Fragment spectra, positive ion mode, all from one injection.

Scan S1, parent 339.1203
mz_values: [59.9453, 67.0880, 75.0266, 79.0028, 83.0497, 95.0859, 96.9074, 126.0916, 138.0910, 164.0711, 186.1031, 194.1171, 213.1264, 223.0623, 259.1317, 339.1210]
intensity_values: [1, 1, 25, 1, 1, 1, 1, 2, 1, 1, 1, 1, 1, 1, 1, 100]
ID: Composition C18H20NaO5+; not identified further. This ion alone may not settle the call. Eluted at 195 s.

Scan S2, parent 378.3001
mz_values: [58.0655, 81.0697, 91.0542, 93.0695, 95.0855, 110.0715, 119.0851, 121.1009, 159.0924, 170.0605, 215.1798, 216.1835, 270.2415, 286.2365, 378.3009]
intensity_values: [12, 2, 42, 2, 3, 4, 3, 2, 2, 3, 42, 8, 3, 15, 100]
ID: Likely formula C23H40NO3 ([M]+, ion C23H40NO3+). Eluted at 197 s.
Chance of each structure for C23H40NO3 [M]+: C[N+](C)(CCCCCCCCCCCCC(O)C(=O)O)Cc1ccccc1 (in silico) 0.17; something else 0.83

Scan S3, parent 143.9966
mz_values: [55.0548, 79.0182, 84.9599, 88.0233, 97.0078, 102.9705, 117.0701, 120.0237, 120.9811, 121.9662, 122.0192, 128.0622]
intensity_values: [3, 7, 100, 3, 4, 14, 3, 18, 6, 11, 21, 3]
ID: Reads as inorganic or metal-containing ion. A better scan would help confirm this. Eluted at 194 s.

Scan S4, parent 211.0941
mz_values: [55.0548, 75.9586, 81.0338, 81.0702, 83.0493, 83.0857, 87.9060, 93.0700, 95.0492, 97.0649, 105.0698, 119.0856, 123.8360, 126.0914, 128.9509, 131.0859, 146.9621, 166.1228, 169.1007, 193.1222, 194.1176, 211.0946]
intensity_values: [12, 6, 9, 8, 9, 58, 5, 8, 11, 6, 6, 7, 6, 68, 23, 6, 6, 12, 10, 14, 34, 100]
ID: Tentative composition C9H16NaO4+. Eluted at 194 s.

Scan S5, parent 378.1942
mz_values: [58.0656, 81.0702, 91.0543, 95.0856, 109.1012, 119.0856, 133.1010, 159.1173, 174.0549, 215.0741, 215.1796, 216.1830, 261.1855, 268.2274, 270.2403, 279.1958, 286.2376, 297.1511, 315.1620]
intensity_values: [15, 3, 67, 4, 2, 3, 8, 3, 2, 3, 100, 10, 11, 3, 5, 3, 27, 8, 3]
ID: Fragments with one fitting formula: 133.1010 C10H13+, 91.0543 C7H7+, 58.0656 C3H8N+. Commonly read as 91.0543 (benzyl or tropylium), though other structures fit. Formula candidates: C17H32NO6S+ (85% of fragment height). The first would be C17H31NO6S as [M+H]+. Eluted at 196 s.

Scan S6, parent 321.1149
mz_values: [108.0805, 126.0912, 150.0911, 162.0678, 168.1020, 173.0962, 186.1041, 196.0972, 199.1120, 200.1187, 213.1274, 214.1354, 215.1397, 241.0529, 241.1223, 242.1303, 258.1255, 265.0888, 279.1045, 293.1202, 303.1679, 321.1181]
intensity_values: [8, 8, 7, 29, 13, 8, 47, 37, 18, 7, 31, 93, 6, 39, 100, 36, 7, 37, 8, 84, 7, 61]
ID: Neutral losses: CO to 293.1202. Fragments with one fitting formula: 108.0805 C7H10N+. Formula candidates: C17H21O4S+ (77% of fragment height). Eluted at 195 s.

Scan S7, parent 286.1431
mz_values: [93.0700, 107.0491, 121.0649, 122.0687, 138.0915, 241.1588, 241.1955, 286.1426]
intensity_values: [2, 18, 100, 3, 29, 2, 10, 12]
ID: [M+H]+ of C17H19NO3, probably 3-(4-hydroxyphenyl)-N-[2-(4-hydroxyphenyl)ethyl]propanamide, O=C(CCc1ccc(O)cc1)NCCc1ccc(O)cc1. Class: Phenols. Eluted at 198 s.
Chance of each structure for C17H19NO3 [M+H]+: 3-(4-hydroxyphenyl)-N-[2-(4-hydroxyphenyl)ethyl]propanamide, O=C(CCc1ccc(O)cc1)NCCc1ccc(O)cc1 0.72; something else 0.28

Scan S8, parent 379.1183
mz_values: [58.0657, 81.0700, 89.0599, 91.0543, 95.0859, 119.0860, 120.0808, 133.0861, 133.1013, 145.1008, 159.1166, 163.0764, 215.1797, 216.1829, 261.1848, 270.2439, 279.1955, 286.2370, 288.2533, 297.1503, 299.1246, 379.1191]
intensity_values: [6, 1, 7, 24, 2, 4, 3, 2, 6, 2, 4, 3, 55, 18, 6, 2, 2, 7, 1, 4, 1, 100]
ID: Likely formula C17H24O6S ([M+Na]+, ion C17H24NaO6S+). This ion alone may not settle the call. Eluted at 195 s.

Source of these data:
Sample origin: Rattus norvegicus
Mass spectrometer: Q Exactive
Preparation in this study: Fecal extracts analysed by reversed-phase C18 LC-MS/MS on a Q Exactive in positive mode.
Treatment: control diet
Setting: chronic disruption of rhythms
Material: feces
Study: ONR Primary - Rat - fecal
Keywords: ONR, Stool, metabolomics, sleep, GNPS
MassIVE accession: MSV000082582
